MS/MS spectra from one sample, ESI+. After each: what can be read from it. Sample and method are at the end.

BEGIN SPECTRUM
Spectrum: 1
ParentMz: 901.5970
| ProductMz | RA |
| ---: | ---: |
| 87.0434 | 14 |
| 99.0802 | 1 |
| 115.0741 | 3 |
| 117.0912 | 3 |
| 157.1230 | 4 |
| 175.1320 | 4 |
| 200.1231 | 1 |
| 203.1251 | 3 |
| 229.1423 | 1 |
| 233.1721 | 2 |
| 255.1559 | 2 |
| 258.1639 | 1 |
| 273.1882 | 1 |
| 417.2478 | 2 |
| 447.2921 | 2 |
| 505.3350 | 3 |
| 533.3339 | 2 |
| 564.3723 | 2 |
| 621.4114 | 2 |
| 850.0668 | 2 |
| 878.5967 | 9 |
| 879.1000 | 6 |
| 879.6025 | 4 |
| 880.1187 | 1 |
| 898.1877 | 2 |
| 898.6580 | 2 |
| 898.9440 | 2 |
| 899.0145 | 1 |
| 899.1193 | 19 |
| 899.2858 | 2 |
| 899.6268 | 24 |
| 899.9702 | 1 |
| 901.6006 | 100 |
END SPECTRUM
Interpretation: Small ions: 117.0912 C6H13O2+, 99.0802 C6H11O+, 87.0434 C4H7O2+. No formula scored well. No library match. Eluted at 571 s.

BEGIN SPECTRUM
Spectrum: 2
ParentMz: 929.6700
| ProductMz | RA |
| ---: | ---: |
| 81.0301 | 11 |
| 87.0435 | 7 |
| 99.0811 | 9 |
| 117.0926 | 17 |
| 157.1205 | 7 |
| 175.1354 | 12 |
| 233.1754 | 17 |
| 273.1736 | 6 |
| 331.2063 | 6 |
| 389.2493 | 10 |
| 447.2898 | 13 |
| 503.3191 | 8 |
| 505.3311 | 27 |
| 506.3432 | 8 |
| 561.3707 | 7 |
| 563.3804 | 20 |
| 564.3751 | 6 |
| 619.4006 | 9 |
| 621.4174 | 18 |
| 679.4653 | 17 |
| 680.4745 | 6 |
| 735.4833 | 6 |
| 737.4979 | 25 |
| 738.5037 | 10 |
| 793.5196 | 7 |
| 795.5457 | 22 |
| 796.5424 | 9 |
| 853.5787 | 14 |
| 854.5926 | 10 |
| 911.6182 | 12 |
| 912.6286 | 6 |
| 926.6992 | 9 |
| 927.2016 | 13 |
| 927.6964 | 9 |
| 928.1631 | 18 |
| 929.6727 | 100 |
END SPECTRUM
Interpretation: Small ions: 99.0811 C6H11O+, 87.0435 C4H7O2+. No formula scored well. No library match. Eluted at 572 s.

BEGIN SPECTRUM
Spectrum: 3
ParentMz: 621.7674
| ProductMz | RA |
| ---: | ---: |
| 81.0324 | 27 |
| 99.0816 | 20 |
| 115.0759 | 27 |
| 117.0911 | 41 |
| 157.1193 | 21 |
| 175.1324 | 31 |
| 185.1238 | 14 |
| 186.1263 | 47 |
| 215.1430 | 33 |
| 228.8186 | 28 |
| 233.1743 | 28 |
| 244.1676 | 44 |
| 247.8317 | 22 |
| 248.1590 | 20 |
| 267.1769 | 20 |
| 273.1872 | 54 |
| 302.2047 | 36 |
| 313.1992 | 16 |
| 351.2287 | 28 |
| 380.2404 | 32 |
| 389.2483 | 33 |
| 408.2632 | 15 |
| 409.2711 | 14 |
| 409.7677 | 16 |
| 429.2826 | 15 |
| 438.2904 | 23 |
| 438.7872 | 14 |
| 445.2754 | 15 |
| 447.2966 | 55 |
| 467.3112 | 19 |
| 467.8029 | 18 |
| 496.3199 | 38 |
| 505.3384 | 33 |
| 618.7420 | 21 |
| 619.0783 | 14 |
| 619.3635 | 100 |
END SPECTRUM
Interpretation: Small ions: 117.0911 C6H13O2+, 115.0759 C6H11O2+. No formula scored well. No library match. Eluted at 572 s.

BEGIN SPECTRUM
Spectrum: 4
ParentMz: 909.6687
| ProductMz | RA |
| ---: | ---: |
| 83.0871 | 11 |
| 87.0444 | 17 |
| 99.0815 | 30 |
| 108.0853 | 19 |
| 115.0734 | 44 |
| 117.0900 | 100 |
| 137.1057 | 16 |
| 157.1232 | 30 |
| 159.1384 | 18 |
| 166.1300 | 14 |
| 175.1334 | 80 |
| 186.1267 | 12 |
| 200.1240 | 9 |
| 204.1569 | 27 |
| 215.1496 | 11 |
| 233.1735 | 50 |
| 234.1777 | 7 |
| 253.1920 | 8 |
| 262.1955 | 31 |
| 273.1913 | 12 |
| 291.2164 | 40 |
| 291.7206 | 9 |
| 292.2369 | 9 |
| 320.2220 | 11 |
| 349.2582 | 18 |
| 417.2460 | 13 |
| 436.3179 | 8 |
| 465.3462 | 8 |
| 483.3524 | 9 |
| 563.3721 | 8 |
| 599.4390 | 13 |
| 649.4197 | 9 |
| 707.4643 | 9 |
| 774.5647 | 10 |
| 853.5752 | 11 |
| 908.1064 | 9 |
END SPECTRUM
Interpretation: Small ions: 159.1384 C9H19O2+, 87.0444 C4H7O2+. No formula scored well. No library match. Eluted at 573 s.

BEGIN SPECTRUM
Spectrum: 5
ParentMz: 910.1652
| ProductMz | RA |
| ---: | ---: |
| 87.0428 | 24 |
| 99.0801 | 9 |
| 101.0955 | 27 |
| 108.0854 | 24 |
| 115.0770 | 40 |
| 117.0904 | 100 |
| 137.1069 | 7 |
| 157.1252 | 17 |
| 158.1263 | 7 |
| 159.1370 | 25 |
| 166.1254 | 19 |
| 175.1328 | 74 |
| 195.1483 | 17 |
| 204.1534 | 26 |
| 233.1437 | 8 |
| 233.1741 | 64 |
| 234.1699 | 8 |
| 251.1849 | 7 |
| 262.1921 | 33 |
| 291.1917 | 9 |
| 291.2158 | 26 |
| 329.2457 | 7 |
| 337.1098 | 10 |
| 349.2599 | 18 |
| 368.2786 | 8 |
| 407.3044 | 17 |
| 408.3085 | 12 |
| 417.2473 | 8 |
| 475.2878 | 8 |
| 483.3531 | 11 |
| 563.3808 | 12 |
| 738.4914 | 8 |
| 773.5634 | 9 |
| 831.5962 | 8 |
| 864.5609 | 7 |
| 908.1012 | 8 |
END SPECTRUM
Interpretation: Small ions: 137.1069 C8H13N2+, 99.0801 C6H11O+. No formula scored well. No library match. Eluted at 573 s.

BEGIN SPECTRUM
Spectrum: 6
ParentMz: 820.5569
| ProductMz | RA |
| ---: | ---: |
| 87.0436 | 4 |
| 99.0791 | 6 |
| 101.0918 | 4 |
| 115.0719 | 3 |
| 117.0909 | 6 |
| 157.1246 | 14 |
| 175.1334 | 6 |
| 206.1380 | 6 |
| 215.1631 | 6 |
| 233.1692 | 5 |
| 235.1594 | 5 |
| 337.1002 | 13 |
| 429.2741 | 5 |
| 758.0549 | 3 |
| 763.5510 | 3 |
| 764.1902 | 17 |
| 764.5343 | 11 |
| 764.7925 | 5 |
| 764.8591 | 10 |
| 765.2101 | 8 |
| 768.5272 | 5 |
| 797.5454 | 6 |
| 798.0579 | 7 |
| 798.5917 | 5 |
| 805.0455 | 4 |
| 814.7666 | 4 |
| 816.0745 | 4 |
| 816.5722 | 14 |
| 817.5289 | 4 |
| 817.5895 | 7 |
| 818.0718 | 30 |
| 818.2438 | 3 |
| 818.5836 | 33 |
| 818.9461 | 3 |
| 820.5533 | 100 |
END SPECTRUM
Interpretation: Small ions: 117.0909 C6H13O2+, 87.0436 C4H7O2+. No formula scored well. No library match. Eluted at 578 s.

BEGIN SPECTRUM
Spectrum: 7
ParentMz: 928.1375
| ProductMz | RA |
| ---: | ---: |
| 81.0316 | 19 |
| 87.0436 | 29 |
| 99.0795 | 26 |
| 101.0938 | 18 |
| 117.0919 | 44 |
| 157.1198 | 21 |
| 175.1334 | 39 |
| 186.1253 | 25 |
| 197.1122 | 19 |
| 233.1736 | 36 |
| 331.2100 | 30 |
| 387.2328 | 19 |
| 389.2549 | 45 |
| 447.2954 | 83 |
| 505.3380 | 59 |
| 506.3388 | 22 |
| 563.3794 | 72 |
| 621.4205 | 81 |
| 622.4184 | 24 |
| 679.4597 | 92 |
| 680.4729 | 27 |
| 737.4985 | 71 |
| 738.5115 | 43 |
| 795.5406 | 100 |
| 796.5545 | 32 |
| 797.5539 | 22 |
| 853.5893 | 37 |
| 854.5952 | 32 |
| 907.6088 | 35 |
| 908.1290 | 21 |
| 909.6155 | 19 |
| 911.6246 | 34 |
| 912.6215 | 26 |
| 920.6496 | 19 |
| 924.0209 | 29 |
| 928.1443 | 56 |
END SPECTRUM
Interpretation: Mass differences fit HF to 908.1290. Small ions: 87.0436 C4H7O2+. No formula scored well. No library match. Eluted at 578 s.

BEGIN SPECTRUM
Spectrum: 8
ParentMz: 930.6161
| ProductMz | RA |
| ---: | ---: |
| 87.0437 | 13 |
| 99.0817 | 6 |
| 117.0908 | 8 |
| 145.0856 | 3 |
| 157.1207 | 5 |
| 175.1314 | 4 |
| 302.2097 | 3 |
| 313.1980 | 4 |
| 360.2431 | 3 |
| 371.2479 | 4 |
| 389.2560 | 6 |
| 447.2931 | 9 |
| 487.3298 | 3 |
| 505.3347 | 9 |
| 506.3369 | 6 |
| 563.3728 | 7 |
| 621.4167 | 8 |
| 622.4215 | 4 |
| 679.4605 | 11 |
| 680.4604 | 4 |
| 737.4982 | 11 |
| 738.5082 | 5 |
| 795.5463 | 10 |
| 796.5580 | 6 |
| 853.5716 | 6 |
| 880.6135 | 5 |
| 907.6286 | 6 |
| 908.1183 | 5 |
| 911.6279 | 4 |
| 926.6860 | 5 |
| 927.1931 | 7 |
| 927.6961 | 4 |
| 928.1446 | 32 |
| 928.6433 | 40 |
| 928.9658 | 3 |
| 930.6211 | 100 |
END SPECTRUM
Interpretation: Small ions: 145.0856 C7H13O3+, 117.0908 C6H13O2+, 87.0437 C4H7O2+. No formula scored well. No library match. Eluted at 579 s.

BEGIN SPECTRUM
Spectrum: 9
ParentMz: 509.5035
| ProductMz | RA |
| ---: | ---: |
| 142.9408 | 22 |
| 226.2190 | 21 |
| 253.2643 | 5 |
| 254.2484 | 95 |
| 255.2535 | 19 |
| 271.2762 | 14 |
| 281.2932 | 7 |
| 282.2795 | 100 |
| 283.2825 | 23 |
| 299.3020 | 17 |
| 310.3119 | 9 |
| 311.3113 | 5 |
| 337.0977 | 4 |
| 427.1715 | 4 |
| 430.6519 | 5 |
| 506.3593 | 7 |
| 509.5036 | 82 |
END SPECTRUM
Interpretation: Tentatively N-[2-(tetradecanoylamino)ethyl]hexadecanamide, CCCCCCCCCCCCCCCC(=O)NCCNC(=O)CCCCCCCCCCCCC or a related isomer (C32H64N2O2, [M+H]+). This scan alone may not settle the call. Estimated probability 0.62. Eluted at 581 s.
Peak formulas, by exact mass: 253.2643: C16H33N2+; 254.2484: C16H32NO+; 282.2795: C18H36NO+; 509.5036: C32H65N2O2+ precursor
Chance of each structure for C32H64N2O2 [M+H]+: N-[2-(tetradecanoylamino)ethyl]hexadecanamide, CCCCCCCCCCCCCCCC(=O)NCCNC(=O)CCCCCCCCCCCCC: 62%; none of these: 38%

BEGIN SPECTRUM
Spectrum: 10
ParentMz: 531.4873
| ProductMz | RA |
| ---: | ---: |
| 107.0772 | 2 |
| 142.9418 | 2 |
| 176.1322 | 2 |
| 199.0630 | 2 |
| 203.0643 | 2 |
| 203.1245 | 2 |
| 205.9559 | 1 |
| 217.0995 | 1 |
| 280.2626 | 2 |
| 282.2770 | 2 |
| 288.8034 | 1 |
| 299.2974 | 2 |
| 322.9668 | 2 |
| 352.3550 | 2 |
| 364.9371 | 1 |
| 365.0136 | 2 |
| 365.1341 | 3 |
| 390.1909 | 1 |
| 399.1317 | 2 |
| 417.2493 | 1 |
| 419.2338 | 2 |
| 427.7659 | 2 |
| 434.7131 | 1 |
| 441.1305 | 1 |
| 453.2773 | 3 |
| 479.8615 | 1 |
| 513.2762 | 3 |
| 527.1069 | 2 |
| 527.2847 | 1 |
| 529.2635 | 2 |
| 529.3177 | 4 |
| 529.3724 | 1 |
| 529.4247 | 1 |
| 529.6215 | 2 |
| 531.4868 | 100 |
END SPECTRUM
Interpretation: Tentative composition C32H64N2NaO2+. This ion alone may not settle the call. Eluted at 581 s.

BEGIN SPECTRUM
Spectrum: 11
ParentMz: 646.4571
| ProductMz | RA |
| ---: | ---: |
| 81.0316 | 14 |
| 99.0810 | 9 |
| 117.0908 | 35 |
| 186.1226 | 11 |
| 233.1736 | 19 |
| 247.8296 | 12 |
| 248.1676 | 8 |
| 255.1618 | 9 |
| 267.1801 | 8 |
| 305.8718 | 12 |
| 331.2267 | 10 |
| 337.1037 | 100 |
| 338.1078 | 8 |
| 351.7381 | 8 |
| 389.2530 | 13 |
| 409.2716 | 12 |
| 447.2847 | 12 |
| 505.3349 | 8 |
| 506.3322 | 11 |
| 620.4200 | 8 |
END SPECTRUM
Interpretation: Small ions: 117.0908 C6H13O2+, 99.0810 C6H11O+. No formula scored well. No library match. Eluted at 582 s.

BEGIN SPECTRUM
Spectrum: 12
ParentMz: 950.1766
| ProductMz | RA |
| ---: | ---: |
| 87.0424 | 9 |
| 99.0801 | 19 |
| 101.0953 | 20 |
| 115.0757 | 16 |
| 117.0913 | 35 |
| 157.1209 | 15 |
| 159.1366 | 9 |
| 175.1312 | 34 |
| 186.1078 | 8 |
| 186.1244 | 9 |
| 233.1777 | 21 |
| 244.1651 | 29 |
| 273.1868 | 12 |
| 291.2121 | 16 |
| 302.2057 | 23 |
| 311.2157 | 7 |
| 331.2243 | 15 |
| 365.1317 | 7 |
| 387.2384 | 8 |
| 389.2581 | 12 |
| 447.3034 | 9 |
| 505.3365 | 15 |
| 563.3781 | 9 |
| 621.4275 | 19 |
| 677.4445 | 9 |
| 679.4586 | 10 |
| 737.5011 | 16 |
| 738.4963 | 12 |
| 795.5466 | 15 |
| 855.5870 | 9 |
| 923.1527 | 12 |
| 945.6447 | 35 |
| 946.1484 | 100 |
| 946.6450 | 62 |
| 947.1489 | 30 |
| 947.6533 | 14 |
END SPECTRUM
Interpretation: Small ions: 117.0913 C6H13O2+, 115.0757 C6H11O2+. No formula scored well. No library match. Eluted at 583 s.

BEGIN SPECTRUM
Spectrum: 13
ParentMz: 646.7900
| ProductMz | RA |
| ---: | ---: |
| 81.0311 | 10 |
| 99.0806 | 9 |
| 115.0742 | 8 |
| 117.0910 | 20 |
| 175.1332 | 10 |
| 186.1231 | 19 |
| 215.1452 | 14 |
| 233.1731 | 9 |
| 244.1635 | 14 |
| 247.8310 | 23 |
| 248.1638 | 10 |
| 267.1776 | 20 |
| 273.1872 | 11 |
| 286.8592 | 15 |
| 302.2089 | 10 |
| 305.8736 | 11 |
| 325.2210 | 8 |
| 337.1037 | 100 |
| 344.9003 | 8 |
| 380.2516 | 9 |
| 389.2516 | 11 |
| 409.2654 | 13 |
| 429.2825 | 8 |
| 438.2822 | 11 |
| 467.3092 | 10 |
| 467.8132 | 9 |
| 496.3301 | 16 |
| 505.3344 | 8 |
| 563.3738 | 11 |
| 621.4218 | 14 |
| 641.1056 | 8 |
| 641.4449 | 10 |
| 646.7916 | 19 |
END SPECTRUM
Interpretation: Small ions: 117.0910 C6H13O2+, 99.0806 C6H11O+. No formula scored well. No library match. Eluted at 584 s.

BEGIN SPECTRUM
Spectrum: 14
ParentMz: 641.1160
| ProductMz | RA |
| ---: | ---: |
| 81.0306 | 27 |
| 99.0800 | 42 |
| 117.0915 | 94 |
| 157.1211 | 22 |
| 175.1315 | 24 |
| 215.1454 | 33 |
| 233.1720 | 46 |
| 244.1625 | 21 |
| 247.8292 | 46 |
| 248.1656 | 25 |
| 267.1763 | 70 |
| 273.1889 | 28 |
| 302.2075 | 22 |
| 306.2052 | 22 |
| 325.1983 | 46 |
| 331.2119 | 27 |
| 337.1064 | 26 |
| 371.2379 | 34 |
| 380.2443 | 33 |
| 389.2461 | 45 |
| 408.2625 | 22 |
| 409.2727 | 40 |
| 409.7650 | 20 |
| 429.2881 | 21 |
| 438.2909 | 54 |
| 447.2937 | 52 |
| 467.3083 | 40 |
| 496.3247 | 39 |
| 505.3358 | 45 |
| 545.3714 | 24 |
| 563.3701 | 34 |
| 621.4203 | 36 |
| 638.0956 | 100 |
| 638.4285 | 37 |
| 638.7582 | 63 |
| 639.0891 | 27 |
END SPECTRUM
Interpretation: Tentative composition C30H25O16+. This scan alone may not settle the call. Some main peaks are unassigned, so the spectrum may be mixed. Eluted at 586 s.

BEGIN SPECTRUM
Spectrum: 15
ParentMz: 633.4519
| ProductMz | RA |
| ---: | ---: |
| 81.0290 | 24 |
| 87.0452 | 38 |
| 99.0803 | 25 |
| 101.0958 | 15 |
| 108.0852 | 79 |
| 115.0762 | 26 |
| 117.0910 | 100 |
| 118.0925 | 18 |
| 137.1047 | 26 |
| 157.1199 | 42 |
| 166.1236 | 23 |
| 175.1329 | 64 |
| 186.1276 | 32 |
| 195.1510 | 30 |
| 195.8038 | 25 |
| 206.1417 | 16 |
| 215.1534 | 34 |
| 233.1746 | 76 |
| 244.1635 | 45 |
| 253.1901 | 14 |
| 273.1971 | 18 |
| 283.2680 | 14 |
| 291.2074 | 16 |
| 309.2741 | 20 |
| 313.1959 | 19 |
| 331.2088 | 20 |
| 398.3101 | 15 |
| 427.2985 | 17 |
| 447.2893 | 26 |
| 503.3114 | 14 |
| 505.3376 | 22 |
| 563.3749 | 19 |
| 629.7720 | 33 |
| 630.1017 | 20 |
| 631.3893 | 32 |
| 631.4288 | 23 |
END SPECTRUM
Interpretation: Small ions: 117.0910 C6H13O2+, 99.0803 C6H11O+. No formula scored well. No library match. Eluted at 586 s.

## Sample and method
Organism or sample type: Homo sapiens
Mass spectrometer: maXis
Study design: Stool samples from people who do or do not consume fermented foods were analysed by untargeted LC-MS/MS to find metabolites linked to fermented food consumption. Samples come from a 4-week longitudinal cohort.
Material: feces
Study: Danone fermentation study
MassIVE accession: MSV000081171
